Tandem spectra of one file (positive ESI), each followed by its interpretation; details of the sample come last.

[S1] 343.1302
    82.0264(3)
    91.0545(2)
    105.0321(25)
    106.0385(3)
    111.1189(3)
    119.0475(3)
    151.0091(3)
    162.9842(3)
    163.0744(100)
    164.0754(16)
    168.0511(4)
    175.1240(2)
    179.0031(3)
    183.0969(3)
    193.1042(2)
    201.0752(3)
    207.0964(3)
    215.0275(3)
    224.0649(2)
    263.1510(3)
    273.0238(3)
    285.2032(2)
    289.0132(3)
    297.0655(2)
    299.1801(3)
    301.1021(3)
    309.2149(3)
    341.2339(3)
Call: Tentative composition C13H24N2NaO5S+. The call may need more than this one scan. Confidence 0.53. It comes off at 86 s.
Peaks:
- 163.0744 C10H11O2+ (loss of C3H13N2NaO3S)

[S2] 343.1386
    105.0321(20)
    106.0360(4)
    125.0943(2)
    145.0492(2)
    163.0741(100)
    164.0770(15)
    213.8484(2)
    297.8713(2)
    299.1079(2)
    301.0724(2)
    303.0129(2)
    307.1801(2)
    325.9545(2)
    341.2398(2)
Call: Tentative composition C16H23O8+. Another ion of the same compound would help confirm this. Confidence 0.71. It comes off at 99 s.
Peaks:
- 163.0741 C10H11O2+ (loss of C6H12O6)
- 105.0321 C7H5O+

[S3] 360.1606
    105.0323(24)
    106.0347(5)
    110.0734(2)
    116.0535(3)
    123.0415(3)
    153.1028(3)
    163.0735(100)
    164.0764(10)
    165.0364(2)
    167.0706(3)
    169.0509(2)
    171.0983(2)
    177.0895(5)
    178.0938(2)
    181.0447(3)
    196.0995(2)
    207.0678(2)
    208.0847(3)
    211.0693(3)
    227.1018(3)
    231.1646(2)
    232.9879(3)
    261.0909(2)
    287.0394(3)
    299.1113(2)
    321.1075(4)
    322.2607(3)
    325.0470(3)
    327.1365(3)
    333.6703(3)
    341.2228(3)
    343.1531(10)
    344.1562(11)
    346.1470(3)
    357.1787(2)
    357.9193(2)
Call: Likely formula C16H22O8 ([M+NH4]+, ion C16H26NO8+). Confidence 0.82. It comes off at 125 s.
Peaks:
- 177.0895 C11H13O2+ (loss of C5H13NO6)
- 163.0735 C10H11O2+ (loss of C6H15NO6)
- 105.0323 C7H5O+

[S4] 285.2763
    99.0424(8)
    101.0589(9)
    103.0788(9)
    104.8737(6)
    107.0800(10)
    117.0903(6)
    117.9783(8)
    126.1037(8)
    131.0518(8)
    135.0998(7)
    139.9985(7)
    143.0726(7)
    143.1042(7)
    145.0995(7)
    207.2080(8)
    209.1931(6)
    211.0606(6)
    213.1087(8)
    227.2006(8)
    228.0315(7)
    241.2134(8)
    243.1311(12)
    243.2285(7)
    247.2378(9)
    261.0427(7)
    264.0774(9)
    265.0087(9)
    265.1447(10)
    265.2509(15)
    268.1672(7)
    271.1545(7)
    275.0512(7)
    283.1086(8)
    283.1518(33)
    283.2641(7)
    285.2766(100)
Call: Tentative composition C18H37O2+. This scan alone may not settle the call. It comes off at 141 s.

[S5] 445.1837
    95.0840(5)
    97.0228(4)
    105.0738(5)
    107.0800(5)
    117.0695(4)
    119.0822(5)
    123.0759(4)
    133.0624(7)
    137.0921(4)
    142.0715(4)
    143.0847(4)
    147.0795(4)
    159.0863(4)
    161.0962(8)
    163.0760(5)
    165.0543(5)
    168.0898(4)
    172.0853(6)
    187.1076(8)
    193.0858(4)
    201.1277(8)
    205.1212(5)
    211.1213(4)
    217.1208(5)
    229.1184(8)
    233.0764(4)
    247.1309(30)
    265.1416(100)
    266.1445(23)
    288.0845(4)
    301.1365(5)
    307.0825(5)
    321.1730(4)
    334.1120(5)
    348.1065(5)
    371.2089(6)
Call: Tentative composition C22H30NaO8+. This scan alone may not settle the call. Confidence 0.62. It comes off at 147 s.
Peaks:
- 307.0825 C15H15O7+ (loss of C7H15NaO)
- 301.1365 C16H22NaO4+ (loss of C6H8O4)
- 205.1212 C13H17O2+
- 201.1277 C14H17O+
- 187.1076 C11H16NaO+
- 165.0543 C9H9O3+
- 163.0760 C10H11O2+
- 161.0962 C11H13O+
- 143.0847 C11H11+
- 137.0921 C7H14NaO+

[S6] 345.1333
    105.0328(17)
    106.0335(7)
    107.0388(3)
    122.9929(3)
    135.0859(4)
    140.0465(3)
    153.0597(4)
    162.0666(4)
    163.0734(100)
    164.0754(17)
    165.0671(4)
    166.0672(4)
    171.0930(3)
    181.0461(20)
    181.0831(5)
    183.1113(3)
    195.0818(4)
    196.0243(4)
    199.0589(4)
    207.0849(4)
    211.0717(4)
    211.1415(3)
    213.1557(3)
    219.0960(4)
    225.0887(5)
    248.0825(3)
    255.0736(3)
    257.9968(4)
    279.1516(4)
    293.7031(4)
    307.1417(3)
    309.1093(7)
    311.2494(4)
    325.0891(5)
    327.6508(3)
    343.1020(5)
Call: Tentative composition C19H21O6+. Confidence 0.60. It comes off at 158 s.
Peaks:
- 309.1093 C19H17O4+ (loss of 2 H2O)
- 225.0887 C15H13O2+ (loss of C4H8O4)
- 211.0717 C14H11O2+ (loss of C5H10O4)
- 207.0849 C8H15O6+ (loss of C11H6)
- 181.0831 C10H13O3+ (loss of C9H8O3)
- 163.0734 C10H11O2+ (loss of C9H10O4)
- 105.0328 C7H5O+

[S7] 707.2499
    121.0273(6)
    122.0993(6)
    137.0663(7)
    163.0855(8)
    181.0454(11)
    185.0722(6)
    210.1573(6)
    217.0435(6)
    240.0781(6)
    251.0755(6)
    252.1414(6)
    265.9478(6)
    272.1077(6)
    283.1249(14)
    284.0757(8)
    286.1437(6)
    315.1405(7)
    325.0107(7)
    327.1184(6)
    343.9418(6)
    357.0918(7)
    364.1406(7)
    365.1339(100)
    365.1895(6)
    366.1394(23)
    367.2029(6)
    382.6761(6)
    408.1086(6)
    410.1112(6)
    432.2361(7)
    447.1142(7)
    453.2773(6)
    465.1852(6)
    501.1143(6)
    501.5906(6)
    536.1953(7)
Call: Tentative composition C32H44NaO16+. Confidence 0.60. It comes off at 172 s.
Peaks:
- 501.1143 C19H26NaO14+
- 465.1852 C25H30NaO7+
- 447.1142 C18H23O13+
- 251.0755 C9H15O8+
- 217.0435 C10H10NaO4+
- 181.0454 C7H10NaO4+
- 121.0273 C7H5O2+

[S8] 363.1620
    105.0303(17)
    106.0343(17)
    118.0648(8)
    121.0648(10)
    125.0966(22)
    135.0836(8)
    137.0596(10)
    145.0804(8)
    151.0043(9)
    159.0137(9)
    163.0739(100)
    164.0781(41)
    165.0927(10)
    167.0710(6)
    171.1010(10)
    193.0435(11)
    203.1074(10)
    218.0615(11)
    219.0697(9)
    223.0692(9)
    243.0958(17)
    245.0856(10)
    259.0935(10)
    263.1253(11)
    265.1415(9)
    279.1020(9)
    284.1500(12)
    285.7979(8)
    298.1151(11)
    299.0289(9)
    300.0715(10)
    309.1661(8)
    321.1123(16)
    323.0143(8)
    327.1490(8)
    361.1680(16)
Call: Tentative composition C20H24FO5+. This scan alone may not settle the call. Confidence 0.77. It comes off at 176 s.
Peaks:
- 321.1123 C17H18FO5+ (loss of C3H6)
- 171.1010 C9H15O3+ (loss of C11H9FO2)
- 165.0927 C7H14FO3+ (loss of C13H10O2)
- 151.0043 C4H4FO5+
- 125.0966 C8H13O+

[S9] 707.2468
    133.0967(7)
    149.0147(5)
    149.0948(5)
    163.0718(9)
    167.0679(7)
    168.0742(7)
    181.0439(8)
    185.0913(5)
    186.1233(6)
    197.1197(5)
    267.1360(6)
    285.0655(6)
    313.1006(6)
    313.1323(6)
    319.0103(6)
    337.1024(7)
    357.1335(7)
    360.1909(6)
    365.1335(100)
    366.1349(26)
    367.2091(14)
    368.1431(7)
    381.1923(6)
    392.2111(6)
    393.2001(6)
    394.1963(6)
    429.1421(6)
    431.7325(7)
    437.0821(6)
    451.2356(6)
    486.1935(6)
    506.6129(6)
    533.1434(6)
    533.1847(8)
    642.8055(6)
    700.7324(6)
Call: Tentative composition C32H44NaO16+. This scan alone may not settle the call. Confidence 0.70. It comes off at 196 s.
Peaks:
- 381.1923 C20H29O7+
- 185.0913 C11H14NaO+
- 163.0718 C8H12NaO2+
- 149.0948 C10H13O+

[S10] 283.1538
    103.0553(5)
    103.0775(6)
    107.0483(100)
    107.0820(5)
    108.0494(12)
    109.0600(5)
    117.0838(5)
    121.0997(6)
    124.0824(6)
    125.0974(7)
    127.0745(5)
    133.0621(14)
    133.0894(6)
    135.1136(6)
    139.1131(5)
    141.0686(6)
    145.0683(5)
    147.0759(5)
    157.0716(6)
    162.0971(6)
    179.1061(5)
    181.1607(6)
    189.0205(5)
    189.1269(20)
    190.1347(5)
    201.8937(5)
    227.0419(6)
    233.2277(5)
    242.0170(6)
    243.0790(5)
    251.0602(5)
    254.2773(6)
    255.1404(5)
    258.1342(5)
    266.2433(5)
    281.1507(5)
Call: Tentative composition C13H24NaO5+. Another ion of the same compound would help confirm this. Confidence 0.51. It comes off at 256 s.
Peaks:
- 189.1269 C13H17O+ (loss of H7NaO4)
- 179.1061 C11H15O2+ (loss of C2H9NaO3)
- 147.0759 C8H12NaO+ (loss of C5H12O4)
- 133.0621 C7H10NaO+ (loss of C6H14O4)
- 127.0745 C7H11O2+ (loss of C6H13NaO3)
- 109.0600 C5H10NaO+ (loss of C8H14O4)
- 107.0483 C7H7O+ (loss of C6H17NaO4)
- 103.0553 C8H7+ (loss of C5H17NaO5)

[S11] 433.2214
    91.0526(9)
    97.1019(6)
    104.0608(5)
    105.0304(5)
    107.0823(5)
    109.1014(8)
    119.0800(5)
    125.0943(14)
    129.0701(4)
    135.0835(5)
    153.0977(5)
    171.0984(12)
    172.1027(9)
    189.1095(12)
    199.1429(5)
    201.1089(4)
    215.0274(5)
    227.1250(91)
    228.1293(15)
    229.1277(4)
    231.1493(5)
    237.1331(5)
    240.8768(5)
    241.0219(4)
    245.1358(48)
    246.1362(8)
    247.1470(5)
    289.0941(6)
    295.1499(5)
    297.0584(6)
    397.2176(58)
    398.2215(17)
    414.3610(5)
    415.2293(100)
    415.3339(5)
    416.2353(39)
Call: Tentative composition C24H33O7+. The call may need more than this one scan. Some main peaks are unassigned, so the spectrum may be mixed. It comes off at 258 s.

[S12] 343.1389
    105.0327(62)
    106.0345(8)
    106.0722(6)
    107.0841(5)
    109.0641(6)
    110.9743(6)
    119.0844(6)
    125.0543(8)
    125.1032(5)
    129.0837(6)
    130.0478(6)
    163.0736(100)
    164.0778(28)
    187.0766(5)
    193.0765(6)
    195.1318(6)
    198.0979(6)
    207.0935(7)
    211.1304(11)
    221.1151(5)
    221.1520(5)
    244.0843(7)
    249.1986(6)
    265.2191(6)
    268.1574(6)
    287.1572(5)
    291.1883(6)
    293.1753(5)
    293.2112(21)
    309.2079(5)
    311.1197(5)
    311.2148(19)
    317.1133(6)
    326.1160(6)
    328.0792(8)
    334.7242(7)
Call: Tentative composition C16H23O8+. Another ion of the same compound would help confirm this. Confidence 0.67. It comes off at 260 s.
Peaks:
- 221.1520 C14H21O2+ (loss of C2H2O6)
- 221.1151 C13H17O3+ (loss of C3H6O5)
- 211.1304 C12H19O3+ (loss of C4H4O5)
- 163.0736 C10H11O2+ (loss of C6H12O6)
- 119.0844 C9H11+
- 109.0641 C7H9O+
- 107.0841 C8H11+
- 105.0327 C7H5O+

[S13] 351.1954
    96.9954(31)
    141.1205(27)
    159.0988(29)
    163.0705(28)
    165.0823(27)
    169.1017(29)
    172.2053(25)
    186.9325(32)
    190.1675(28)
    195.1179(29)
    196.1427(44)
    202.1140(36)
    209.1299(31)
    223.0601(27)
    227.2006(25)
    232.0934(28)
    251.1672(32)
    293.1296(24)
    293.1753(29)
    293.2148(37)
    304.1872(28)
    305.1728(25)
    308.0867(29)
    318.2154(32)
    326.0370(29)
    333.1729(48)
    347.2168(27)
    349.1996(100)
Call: Tentative composition C21H28NaO3+. Another ion of the same compound would help confirm this. It comes off at 261 s.

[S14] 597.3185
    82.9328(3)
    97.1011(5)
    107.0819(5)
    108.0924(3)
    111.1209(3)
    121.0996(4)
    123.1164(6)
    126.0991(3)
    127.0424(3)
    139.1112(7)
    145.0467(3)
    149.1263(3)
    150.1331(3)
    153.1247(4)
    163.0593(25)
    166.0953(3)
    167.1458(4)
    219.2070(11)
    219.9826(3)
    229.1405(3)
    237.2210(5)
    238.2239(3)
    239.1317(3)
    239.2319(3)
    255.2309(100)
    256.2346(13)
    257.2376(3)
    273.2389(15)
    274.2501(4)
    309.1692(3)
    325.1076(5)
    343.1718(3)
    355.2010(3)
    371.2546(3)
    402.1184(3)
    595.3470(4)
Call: Tentative composition C38H45O6+. This scan alone may not settle the call. Confidence 0.85. It comes off at 265 s.
Candidates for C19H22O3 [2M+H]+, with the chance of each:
- 0.27 acerogenin A, Oc1ccc2cc1Oc1ccc(cc1)CCC(O)CCCC2
- 0.20 Acerogenin B, Oc1ccc2cc1Oc1ccc(cc1)CCCCC(O)CC2
- 0.03 Oc1cc2ccc1Oc1ccc(cc1)CCC(O)CCCC2
- 0.50 not listed
Peaks:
- 325.1076 C19H17O5+
- 273.2389 C16H33O3+
- 255.2309 C16H31O2+
- 237.2210 C16H29O+
- 219.2070 C16H27+
- 163.0593 C6H11O5+
- 139.1112 C9H15O+
- 123.1164 C9H15+
- 121.0996 C9H13+
- 97.1011 C7H13+

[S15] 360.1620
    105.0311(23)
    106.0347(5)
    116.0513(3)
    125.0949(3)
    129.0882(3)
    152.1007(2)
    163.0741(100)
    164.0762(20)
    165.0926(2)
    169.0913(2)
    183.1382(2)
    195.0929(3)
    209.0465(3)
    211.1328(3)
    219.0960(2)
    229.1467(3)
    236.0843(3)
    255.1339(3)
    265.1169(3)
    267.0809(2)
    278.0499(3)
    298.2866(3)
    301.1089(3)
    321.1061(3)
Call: Tentative composition C16H26NO8+. This scan alone may not settle the call. Confidence 0.72. It comes off at 277 s.
Peaks:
- 163.0741 C10H11O2+ (loss of C6H15NO6)
- 105.0311 C7H5O+

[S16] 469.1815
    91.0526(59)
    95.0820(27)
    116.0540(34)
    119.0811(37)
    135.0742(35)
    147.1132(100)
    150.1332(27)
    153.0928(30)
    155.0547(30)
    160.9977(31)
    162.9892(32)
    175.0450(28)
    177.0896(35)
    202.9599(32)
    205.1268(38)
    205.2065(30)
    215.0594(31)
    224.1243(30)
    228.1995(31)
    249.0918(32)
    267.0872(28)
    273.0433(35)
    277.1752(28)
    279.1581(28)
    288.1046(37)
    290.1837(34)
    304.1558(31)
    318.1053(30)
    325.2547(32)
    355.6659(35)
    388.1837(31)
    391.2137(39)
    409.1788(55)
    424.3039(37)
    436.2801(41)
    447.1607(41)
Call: Tentative composition C24H30NaO8+. This scan alone may not settle the call. It comes off at 291 s.

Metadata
Organism: Homo sapiens
Instrument: maXis
Material: skin swab
Title: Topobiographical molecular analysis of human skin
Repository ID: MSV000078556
